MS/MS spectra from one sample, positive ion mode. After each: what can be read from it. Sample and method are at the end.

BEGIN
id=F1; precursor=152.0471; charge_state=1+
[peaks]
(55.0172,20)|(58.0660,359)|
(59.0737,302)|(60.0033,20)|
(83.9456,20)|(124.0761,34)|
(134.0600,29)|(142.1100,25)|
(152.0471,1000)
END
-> Small ions: 58.0660 C3H8N+. Tentative formulas, best first: C4H11NO3P+ (score 0.18, explains 55%). RT 270 s.

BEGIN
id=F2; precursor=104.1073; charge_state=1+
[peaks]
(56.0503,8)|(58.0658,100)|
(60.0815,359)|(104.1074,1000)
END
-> Best ion formula, uncertain: C5H14NO+. Class: Organonitrogen compounds. Estimated probability 0.78. RT 272 s.
Peaks: m/z 58.0658 C3H8N+ loss of C2H6O; m/z 60.0815 C3H10N+ loss of C2H4O; m/z 104.1074 C5H14NO+ precursor

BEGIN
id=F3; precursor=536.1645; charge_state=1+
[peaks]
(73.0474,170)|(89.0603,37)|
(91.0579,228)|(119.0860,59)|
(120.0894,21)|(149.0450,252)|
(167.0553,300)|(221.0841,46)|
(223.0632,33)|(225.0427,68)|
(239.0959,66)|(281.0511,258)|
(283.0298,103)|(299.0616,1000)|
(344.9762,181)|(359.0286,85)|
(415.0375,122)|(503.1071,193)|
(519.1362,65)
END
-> Small ions: 149.0450 C5H9O5+, 119.0860 C9H11+. RT 42 s.

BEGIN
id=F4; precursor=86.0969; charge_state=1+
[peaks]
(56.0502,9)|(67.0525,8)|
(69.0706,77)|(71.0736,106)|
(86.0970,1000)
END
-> Best ion formula, uncertain: C5H12N+. Estimated probability 0.84. RT 117 s.
Peaks: m/z 56.0502 C3H6N+ loss of C2H6; m/z 69.0706 C5H9+ loss of NH3; m/z 86.0970 C5H12N+ precursor
Chance of each structure: n,n,n-trimethylethenaminium, C=C[N+](C)(C)C as [M]+ (0.17); diethyl(methanidylidene)azanium, [CH-]=[N+](CC)CC as [M+H]+ (0.07); N-ethenyl-N-methylethanamine, C=CN(C)CC as [M+H]+ (0.03); none of these (0.73)

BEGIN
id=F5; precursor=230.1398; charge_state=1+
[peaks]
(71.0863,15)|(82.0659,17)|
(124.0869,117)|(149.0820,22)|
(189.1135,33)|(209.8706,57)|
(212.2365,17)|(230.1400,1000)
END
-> Ion formula C12H16N5+; adduct and structure open. Class: Diazines. A better scan would help confirm this. Estimated probability 0.92. RT 334 s.
Peaks: m/z 71.0863 C5H11+; m/z 82.0659 C5H8N+; m/z 124.0869 C6H10N3+; m/z 149.0820 C7H9N4+ loss of C5H7N; m/z 189.1135 C10H13N4+ loss of C2H3N; m/z 230.1400 C12H16N5+ precursor

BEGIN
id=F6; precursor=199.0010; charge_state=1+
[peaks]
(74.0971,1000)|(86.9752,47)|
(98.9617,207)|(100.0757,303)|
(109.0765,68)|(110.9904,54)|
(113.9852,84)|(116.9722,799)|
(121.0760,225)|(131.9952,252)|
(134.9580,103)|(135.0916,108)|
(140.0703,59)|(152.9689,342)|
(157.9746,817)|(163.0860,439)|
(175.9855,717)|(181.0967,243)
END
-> Likely inorganic or metal-containing ion. Estimated probability 0.80. RT 334 s.

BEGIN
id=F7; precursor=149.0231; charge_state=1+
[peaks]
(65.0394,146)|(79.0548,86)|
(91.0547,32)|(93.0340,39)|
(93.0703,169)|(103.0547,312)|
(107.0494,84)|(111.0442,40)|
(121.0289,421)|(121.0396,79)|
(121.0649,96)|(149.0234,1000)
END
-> Ion formula C8H5O3+; adduct and structure open. RT 320 s.

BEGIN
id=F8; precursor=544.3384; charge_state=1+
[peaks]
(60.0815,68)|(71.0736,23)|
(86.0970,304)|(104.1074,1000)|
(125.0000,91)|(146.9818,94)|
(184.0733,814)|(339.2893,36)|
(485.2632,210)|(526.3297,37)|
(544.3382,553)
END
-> Small ions: 104.1074 C5H14NO+, 86.0970 C5H12N+, 60.0815 C3H10N+. Tentative formulas, best first: C26H52NNaO7P+ (score 0.30, explains 90%). RT 147 s.

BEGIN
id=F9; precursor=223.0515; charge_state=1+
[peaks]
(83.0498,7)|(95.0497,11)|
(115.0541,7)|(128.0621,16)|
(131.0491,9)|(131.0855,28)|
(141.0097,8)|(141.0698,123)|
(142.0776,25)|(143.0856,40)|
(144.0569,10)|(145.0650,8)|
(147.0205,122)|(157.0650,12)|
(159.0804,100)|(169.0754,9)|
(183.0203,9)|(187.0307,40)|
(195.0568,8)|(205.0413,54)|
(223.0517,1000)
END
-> Best ion formula, uncertain: C12H12ClO2+. The call may need more than this one scan. Estimated probability 0.66. RT 42 s.
Peaks: m/z 83.0498 C5H7O+; m/z 95.0497 C6H7O+; m/z 115.0541 C9H7+; m/z 128.0621 C10H8+•; m/z 131.0491 C9H7O+ loss of C3H5ClO; m/z 131.0855 C10H11+ loss of C2HClO2; m/z 141.0097 C7H6ClO+ loss of C5H6O; m/z 141.0698 C11H9+ loss of CH3ClO2; m/z 142.0776 C11H10+•; m/z 143.0856 C11H11+ loss of CHClO2; m/z 145.0650 C10H9O+ loss of C2H3ClO; m/z 147.0205 C6H8ClO2+ loss of C6H4; m/z 157.0650 C11H9O+ loss of CH3ClO; m/z 159.0804 C11H11O+ loss of CHClO; m/z 187.0307 C12H8Cl+ loss of 2 H2O; m/z 195.0568 C11H12ClO+ loss of CO; m/z 205.0413 C12H10ClO+ loss of H2O; m/z 223.0517 C12H12ClO2+ precursor

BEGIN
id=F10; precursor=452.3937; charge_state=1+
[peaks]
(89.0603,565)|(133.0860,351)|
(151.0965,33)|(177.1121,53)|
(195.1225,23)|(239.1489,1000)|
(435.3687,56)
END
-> Likely CCCCCCCCCCCCCCOCCOCCOCCOCCOCCO or a close isomer (C24H50O6, [M+NH4]+). Class: Organooxygen compounds. Estimated probability 0.75. RT 45 s.
Peaks: m/z 239.1489 C10H23O6+; m/z 435.3687 C24H51O6+ loss of NH3
Chance of each structure for C24H50O6 [M+NH4]+: CCCCCCCCCCCCCCOCCOCCOCCOCCOCCO (0.75); none of these (0.25)

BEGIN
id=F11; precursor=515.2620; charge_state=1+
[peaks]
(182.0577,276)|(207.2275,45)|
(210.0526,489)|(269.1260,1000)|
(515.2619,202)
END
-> Best ion formula, uncertain: C28H36N4NaO4+. Estimated probability 0.53. RT 193 s.
Peaks: m/z 182.0577 C10H9NNaO+; m/z 515.2619 C28H36N4NaO4+ precursor

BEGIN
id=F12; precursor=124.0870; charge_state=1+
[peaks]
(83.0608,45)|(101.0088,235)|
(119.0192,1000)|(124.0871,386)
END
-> Ion formula C6H10N3+; adduct and structure open. May be an in-source fragment. Some main peaks are unassigned, so the spectrum may be mixed. RT 275 s.

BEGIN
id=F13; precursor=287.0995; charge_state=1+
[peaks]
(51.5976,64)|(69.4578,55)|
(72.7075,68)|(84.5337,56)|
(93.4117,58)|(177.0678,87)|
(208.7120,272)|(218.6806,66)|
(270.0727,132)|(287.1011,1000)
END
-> Ion formula C13H16N2NaO4+; adduct and structure open. A better scan would help confirm this. RT 292 s.

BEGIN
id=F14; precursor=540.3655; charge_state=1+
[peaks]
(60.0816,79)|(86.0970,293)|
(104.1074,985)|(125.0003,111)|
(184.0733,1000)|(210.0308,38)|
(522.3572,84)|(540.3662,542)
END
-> Likely formula C26H54NO8P ([M+H]+, ion C26H55NO8P+). Class: Glycerophospholipids. Estimated probability 0.95. RT 210 s.
Peaks: m/z 60.0816 C3H10N+; m/z 86.0970 C5H12N+; m/z 104.1074 C5H14NO+; m/z 125.0003 C2H6O4P+; m/z 184.0733 C5H15NO4P+; m/z 522.3572 C26H53NO7P+ loss of H2O; m/z 540.3662 C26H55NO8P+ precursor

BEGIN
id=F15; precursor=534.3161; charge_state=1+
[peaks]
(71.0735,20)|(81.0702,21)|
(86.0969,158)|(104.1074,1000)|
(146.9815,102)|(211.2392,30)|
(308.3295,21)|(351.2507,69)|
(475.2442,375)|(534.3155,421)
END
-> A weak lead: LPC 16:0;O, C24H50NO8P, [M+Na]+. Estimated probability 0.96. RT 223 s.
Peaks: m/z 86.0969 C5H12N+; m/z 104.1074 C5H14NO+; m/z 146.9815 C2H5NaO4P+; m/z 351.2507 C19H36NaO4+; m/z 475.2442 C21H41NaO8P+ loss of C3H9N; m/z 534.3155 C24H50NNaO8P+ precursor

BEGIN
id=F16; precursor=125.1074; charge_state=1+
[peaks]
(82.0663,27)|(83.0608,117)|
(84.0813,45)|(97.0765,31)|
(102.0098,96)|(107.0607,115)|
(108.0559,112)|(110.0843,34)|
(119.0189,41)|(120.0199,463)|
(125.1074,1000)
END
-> Best ion formula, uncertain: C7H13N2+. The call may need more than this one scan. RT 268 s.

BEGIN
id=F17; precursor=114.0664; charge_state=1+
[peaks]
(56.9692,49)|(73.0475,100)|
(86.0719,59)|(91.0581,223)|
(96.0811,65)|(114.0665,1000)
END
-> Precursor loses CO to 86.0719. RT 36 s.

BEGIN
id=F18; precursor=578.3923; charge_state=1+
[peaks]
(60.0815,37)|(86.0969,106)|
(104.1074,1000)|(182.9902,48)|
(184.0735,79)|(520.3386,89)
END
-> Small ions: 104.1074 C5H14NO+, 86.0969 C5H12N+. RT 183 s.

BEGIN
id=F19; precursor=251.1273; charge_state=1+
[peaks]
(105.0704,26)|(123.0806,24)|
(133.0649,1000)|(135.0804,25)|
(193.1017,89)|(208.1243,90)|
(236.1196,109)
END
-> Likely formula C14H18O4 ([M+H]+, ion C14H19O4+). Estimated probability 0.72. RT 47 s.
Peaks: m/z 133.0649 C9H9O+

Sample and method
Sample origin: Homo sapiens
Instrument: Q-Exactive HF
Treatment: before mindfulness training (control)
Time: before training
Title: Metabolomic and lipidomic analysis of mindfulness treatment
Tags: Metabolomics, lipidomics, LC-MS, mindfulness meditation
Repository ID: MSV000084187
